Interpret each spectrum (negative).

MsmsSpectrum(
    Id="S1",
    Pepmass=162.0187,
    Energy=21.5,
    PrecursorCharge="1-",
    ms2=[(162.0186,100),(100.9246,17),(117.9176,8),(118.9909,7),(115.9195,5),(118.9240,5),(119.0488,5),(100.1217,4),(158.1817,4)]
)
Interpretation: Reads as inorganic or metal-containing ion. tR 1332 s.

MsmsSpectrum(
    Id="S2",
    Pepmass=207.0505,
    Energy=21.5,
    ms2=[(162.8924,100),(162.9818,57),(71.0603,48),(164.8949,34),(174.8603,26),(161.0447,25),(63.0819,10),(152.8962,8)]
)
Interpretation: Reads as inorganic or metal-containing ion. The spectrum may be mixed. tR 1334 s.

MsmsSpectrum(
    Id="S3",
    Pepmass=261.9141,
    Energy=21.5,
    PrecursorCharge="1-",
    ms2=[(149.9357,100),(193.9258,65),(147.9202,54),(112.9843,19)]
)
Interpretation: Reads as inorganic or metal-containing ion. tR 1330 s.

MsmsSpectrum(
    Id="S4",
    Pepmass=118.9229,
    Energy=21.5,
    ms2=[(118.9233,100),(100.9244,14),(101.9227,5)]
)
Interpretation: Reads as inorganic or metal-containing ion. A better scan would help confirm this. The spectrum may be mixed. tR 1333 s.

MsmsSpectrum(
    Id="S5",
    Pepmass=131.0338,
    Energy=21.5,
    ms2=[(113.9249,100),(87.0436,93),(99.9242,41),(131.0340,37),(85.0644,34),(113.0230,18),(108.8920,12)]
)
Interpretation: Losses from the precursor: CO2 to 87.0436. No confident formula. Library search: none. The spectrum may be mixed. tR 1333 s.

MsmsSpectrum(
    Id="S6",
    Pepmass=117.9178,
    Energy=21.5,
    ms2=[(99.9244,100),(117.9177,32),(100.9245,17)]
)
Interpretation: Reads as inorganic or metal-containing ion. A better scan would help confirm this. The spectrum may be mixed. tR 1327 s.

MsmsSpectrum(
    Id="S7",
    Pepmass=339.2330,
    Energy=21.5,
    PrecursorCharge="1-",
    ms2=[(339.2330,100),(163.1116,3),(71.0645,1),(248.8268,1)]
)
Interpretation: Best ion formula, uncertain: C23H31O2-. tR 1331 s.

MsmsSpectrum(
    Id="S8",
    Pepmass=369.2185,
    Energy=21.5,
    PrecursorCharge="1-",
    ms2=[(295.1819,100,"C19H23N2O-"),(233.1652,68,"C14H21N2O-"),(111.9535,9),(110.9182,9)]
)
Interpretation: Best ion formula, uncertain: C22H29N2O3-. tR 1330 s.

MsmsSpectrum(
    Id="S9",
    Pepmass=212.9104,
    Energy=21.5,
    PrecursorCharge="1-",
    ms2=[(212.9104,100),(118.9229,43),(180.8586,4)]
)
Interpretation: Reads as inorganic or metal-containing ion. tR 1329 s.

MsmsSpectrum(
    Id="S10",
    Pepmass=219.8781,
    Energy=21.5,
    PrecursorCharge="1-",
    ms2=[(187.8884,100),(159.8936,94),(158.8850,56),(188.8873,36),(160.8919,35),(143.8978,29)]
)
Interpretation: Reads as inorganic or metal-containing ion. tR 1332 s.

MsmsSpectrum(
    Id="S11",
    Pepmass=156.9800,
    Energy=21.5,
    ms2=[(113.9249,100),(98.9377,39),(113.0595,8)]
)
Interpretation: Reads as inorganic or metal-containing ion. tR 1331 s.

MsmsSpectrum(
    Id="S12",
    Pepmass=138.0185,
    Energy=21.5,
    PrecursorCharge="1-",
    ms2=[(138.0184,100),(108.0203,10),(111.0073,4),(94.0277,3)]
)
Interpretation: Reads as inorganic or metal-containing ion. A better scan would help confirm this. tR 1330 s.

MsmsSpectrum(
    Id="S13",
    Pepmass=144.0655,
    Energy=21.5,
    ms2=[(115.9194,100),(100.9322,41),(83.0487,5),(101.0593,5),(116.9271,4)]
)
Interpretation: Reads as inorganic or metal-containing ion. tR 1331 s.

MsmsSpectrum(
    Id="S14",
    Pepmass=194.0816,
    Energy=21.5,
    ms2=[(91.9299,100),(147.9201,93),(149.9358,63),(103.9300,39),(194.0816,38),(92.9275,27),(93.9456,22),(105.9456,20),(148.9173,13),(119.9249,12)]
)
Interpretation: Reads as inorganic or metal-containing ion. The spectrum may be mixed. tR 1328 s.

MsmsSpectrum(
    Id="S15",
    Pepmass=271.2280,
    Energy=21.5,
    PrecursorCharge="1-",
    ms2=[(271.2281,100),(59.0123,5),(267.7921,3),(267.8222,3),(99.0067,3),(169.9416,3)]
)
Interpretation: Best ion formula, uncertain: C16H31O3-. tR 1333 s.

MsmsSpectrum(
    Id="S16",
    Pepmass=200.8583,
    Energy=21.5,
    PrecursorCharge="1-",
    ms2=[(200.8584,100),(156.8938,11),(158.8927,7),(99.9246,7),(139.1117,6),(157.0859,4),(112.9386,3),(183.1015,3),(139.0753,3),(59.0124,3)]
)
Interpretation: Reads as inorganic or metal-containing ion. The spectrum may be mixed. tR 1332 s.

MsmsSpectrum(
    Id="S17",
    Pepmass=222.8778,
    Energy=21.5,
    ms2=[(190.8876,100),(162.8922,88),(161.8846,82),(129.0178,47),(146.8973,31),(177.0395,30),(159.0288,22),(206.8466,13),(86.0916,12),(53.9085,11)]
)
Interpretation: Reads as inorganic or metal-containing ion. tR 1331 s.

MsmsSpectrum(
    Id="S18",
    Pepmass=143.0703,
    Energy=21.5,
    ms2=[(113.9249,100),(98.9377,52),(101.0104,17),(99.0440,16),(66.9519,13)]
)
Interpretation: Reads as inorganic or metal-containing ion. A better scan would help confirm this. The spectrum may be mixed. tR 1330 s.

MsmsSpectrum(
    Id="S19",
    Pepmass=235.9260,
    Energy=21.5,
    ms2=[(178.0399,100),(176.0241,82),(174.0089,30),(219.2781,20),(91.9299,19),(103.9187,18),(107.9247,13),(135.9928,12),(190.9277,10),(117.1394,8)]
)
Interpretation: Reads as inorganic or metal-containing ion. A better scan would help confirm this. The spectrum may be mixed. tR 1329 s.

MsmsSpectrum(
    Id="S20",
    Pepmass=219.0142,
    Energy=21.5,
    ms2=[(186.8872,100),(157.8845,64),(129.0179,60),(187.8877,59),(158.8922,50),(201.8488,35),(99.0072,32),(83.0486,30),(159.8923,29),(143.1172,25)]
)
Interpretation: Reads as inorganic or metal-containing ion. tR 1331 s.

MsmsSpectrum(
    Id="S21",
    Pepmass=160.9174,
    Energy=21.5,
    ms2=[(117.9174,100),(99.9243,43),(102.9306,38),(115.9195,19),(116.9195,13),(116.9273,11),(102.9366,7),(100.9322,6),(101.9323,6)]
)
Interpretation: Reads as inorganic or metal-containing ion. The spectrum may be mixed. tR 1328 s.

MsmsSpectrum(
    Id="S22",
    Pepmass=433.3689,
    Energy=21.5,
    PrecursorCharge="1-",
    ms2=[(433.3688,100,"precursor"),(389.3781,7,"C27H49O-"),(217.7991,2),(161.1467,1)]
)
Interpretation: Likely formula C28H50O3 ([M-H]-, ion C28H49O3-). tR 1332 s.

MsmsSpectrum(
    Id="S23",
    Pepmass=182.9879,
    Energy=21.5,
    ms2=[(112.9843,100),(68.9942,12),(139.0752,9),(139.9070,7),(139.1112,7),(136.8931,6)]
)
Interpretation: Reads as inorganic or metal-containing ion. A better scan would help confirm this. tR 1328 s.

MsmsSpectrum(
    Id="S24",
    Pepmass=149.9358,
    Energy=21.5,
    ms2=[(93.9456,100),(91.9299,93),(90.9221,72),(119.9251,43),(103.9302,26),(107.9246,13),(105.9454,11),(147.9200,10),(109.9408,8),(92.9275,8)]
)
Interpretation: Reads as inorganic or metal-containing ion. tR 1330 s.

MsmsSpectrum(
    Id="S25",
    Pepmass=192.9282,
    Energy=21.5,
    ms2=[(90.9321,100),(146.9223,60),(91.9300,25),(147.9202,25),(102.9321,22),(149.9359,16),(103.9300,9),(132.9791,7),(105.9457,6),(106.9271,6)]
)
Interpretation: Reads as inorganic or metal-containing ion. tR 1329 s.

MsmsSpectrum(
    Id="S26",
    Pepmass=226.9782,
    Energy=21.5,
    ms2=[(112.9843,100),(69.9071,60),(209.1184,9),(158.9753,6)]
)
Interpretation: Reads as inorganic or metal-containing ion. tR 1333 s.

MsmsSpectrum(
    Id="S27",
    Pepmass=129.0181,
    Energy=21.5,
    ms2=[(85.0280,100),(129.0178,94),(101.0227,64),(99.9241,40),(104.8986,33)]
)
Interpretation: Reads as inorganic or metal-containing ion. A better scan would help confirm this. The spectrum may be mixed. tR 1330 s.

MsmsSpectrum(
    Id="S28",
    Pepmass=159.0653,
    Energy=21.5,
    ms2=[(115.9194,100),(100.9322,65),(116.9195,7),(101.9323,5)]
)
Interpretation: Reads as inorganic or metal-containing ion. The spectrum may be mixed. tR 1327 s.

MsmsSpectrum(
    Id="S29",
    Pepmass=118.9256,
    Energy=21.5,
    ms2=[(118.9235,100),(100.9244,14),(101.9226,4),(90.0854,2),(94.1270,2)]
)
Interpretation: Reads as inorganic or metal-containing ion. A better scan would help confirm this. The spectrum may be mixed. tR 1328 s.

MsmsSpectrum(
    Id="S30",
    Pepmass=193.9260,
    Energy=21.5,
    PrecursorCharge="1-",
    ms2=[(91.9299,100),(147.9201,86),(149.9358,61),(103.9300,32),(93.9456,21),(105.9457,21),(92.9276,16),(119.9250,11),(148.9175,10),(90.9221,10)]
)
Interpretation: Reads as inorganic or metal-containing ion. tR 1329 s.

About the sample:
Source: Solanum lycopersicum
MS platform: Thermo Q Exactive Plus Orbitrap
Study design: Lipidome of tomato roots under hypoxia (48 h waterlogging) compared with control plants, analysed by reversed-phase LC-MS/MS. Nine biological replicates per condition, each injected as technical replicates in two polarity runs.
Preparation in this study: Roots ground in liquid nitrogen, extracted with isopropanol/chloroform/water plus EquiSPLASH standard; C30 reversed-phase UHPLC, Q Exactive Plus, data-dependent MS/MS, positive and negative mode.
Sample metadata: material: roots; extract: isopropanol/chloroform/methanol lipid extraction; method: C30 reversed phase, negative mode; treatment: hypoxia (48 h waterlogging); strain: Moneymaker
Title: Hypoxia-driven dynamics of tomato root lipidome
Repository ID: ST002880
